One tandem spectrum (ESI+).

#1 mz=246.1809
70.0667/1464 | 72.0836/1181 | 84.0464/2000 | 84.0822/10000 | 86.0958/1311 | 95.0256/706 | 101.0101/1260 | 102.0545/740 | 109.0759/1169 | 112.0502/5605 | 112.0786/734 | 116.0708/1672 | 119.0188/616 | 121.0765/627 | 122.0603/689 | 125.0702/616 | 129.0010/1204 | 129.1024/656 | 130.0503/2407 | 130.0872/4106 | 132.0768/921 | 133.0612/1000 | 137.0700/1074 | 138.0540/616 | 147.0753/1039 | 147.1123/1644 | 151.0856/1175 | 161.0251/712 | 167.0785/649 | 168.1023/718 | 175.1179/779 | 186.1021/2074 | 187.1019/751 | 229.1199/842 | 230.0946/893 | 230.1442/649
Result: Small ions: 147.1123 C6H15N2O2+, 130.0503 C5H8NO3+, 116.0708 C5H10NO2+. Eluted at 0.3 min.

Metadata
Organism: Mus musculus
MS platform: maXis
Preparation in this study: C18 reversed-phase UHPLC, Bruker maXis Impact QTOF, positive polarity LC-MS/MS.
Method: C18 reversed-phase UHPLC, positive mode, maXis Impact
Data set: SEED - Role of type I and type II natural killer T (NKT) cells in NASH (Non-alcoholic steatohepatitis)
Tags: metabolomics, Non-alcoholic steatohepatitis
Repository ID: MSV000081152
